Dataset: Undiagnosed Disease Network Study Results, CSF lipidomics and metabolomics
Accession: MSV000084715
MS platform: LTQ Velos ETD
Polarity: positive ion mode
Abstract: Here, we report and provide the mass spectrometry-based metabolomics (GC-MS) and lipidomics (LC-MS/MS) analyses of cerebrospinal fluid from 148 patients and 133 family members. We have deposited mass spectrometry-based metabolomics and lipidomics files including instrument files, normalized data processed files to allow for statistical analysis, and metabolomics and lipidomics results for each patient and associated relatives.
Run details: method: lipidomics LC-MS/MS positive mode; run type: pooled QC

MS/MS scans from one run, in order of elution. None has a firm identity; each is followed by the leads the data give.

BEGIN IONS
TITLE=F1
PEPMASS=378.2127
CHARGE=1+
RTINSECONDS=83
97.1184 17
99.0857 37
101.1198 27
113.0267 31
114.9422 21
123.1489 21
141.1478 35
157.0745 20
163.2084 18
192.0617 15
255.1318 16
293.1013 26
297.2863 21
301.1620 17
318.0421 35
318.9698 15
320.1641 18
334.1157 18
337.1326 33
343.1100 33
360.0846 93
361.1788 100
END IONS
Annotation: Ion formula probably C17H32NO8+. This scan alone may not settle the call. Some main peaks are unassigned, so the spectrum may be mixed.

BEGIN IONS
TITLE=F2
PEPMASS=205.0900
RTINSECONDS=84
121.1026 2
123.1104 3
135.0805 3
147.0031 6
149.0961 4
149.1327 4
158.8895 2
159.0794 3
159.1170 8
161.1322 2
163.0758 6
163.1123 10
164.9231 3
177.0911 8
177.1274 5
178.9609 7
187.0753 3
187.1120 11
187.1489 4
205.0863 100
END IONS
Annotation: No formula scored well. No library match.

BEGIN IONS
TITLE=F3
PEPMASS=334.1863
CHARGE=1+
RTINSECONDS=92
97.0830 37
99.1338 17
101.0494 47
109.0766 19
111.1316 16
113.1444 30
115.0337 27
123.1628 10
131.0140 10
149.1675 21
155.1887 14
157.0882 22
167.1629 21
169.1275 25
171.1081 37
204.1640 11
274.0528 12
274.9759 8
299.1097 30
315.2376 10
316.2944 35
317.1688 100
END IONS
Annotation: Ion formula probably C15H28NO7+. This scan alone may not settle the call. Some main peaks are unassigned, so the spectrum may be mixed.

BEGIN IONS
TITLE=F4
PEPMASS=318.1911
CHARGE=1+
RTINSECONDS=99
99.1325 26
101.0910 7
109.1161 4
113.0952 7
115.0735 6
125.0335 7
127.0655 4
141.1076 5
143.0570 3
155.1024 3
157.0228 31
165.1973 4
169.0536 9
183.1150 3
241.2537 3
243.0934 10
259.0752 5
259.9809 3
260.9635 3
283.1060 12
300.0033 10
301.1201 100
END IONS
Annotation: Composition C15H28NO6+; not identified further. This scan alone may not settle the call. Some main peaks are unassigned, so the spectrum may be mixed.

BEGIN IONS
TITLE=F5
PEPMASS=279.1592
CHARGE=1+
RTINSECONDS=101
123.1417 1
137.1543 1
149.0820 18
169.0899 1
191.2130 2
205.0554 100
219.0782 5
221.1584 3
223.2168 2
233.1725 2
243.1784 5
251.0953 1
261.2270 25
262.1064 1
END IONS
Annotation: Composition C16H23O4+; not identified further. This scan alone may not settle the call. Some main peaks are unassigned, so the spectrum may be mixed.

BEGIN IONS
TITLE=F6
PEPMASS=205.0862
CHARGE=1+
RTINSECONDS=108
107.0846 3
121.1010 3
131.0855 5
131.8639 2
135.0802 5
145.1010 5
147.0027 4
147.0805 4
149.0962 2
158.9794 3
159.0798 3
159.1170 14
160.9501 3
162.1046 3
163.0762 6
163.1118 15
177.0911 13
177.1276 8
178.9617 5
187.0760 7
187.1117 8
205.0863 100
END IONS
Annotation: Ion formula probably C12H13O3+. This scan alone may not settle the call.

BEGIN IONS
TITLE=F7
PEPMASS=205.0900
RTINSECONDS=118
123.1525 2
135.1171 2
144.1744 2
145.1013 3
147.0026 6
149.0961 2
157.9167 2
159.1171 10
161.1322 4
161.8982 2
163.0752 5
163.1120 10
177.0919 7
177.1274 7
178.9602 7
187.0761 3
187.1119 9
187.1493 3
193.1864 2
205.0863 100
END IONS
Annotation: No formula scored well. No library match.

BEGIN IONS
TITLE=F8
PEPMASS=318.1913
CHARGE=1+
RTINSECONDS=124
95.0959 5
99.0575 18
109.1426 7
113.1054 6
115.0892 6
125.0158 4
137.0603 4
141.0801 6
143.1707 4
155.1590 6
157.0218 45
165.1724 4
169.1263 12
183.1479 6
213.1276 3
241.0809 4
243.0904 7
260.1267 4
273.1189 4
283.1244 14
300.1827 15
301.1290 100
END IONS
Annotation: Composition C15H28NO6+; not identified further. This scan alone may not settle the call. Some main peaks are unassigned, so the spectrum may be mixed.

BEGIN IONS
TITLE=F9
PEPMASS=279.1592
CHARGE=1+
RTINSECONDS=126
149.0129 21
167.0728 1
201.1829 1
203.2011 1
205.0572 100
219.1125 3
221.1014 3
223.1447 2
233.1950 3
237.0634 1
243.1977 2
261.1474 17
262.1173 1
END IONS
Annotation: Composition C16H23O4+; not identified further. This scan alone may not settle the call. Some main peaks are unassigned, so the spectrum may be mixed.

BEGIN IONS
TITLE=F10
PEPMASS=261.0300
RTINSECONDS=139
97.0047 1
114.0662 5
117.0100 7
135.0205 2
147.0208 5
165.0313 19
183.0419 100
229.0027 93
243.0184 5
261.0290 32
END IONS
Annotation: Likely metal adduct ion.

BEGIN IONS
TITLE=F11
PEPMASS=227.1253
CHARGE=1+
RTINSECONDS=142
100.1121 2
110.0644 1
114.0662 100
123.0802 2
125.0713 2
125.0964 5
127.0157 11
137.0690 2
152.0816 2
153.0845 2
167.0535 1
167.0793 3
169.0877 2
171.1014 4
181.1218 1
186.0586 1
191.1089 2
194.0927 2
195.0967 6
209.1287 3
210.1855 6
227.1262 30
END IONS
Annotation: The ion at 114.0662 would be the monomer if this is a proton-bound dimer. Small ions: 114.0662 C4H8N3O+. Tentative formulas, best first: C8H15N6O2+ 0.10. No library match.

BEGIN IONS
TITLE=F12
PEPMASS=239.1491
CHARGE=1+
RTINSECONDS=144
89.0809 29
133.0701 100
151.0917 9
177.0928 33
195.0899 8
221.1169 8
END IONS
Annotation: Composition C10H23O6+; not identified further. This scan alone may not settle the call.

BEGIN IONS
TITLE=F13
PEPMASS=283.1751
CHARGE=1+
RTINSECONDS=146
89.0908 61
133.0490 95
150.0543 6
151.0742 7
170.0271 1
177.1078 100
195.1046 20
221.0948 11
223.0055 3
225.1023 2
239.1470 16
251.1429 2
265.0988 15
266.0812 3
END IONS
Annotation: Composition C12H27O7+; not identified further. This scan alone may not settle the call. Some main peaks are unassigned, so the spectrum may be mixed.

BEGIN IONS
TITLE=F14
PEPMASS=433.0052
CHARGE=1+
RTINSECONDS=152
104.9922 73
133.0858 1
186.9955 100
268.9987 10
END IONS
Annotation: Reads as salt cluster ion (C10H15O10Na6+).

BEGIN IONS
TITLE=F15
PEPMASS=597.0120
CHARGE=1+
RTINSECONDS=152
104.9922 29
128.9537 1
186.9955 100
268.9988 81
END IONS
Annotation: Reads as salt cluster ion (C14H21O14Na8+).

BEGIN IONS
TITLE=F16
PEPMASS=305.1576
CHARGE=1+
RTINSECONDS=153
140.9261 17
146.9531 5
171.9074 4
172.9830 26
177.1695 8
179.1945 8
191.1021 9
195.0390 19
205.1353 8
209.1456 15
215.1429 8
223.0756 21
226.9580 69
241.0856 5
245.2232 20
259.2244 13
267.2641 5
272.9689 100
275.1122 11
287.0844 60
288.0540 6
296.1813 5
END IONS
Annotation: Ion formula probably C12H26NaO7+. This ion alone may not settle the call.

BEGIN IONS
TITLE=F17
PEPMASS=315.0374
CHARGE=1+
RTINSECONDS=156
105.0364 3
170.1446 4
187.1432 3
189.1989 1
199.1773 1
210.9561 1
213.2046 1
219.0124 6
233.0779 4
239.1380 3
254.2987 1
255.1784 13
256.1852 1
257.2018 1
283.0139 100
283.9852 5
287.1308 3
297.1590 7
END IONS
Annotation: Ion formula probably C7H18NaO8P2+. This scan alone may not settle the call.

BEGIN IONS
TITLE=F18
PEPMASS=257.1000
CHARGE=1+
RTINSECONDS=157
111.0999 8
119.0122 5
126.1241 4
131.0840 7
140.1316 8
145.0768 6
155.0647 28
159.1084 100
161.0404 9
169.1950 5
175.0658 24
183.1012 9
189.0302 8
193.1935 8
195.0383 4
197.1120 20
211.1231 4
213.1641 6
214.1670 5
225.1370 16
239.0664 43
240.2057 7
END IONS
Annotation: Small ions: 145.0768 C9H9N2+. No formula scored well. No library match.

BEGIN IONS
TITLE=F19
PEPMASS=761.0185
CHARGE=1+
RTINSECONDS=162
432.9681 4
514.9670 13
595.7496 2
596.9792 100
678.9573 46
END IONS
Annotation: Reads as salt cluster ion (C18H27O18Na10+). This scan alone may not settle the call.

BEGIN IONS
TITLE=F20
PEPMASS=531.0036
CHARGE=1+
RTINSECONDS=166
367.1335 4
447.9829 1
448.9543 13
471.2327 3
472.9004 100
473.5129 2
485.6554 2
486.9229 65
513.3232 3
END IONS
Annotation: Likely inorganic or metal-containing ion. This scan alone may not settle the call.

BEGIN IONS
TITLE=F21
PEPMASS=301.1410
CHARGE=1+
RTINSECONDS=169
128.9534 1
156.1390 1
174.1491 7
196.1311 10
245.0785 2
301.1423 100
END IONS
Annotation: Composition C16H22NaO4+; not identified further. This ion alone may not settle the call.

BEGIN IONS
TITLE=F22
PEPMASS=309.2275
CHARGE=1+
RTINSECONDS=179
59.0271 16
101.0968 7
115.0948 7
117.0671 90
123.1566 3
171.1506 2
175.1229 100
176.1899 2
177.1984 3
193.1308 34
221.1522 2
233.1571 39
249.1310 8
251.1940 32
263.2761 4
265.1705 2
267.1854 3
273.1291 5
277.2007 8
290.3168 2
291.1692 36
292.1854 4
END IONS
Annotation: Ion formula probably C15H33O6+. This scan alone may not settle the call. Some main peaks are unassigned, so the spectrum may be mixed.
